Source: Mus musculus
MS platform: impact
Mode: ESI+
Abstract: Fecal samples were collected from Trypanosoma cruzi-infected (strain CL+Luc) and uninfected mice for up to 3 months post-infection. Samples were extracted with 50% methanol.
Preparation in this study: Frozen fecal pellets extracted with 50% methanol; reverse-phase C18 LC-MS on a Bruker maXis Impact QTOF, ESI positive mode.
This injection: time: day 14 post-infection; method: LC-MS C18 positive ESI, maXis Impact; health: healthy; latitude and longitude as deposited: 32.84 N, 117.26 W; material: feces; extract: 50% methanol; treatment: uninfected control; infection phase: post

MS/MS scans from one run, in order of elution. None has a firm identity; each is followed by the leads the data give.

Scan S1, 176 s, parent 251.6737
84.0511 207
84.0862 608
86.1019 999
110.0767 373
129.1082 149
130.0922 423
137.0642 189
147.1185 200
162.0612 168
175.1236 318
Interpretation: No confident match or formula.

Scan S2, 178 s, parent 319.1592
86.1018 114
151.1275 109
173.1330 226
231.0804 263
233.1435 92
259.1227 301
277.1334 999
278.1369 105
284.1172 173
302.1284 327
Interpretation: Likely metal adduct ion.

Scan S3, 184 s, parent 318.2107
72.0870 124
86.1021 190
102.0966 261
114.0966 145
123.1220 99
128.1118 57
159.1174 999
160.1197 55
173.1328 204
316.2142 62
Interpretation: Tentative formulas, best first: C19H28NO3+ (score 0.11, explains 30%).

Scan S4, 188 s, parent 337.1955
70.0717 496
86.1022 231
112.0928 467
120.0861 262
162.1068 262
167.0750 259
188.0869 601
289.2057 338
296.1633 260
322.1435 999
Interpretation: Reads as calcium adduct ion (CaC14H35NO3S+).

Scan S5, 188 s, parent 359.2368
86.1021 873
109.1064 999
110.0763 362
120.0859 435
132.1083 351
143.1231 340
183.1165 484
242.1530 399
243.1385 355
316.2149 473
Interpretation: No annotation.

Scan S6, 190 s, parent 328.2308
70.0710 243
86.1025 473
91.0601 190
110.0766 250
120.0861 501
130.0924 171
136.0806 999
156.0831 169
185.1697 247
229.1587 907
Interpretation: No confident match or formula.

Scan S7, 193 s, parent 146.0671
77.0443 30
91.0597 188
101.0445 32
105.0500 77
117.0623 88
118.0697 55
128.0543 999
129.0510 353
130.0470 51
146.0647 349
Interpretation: Likely formula C6H11NOS ([M+H]+, ion C6H12NOS+).
Assigned peaks: 91.0597: C4H11S+; 118.0697: C5H12NS+; 128.0543: C6H10NS+; 146.0647: C6H12NOS+ (precursor)

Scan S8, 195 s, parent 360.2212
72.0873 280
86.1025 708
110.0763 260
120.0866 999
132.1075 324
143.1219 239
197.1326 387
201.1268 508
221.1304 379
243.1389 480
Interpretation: Unknown.
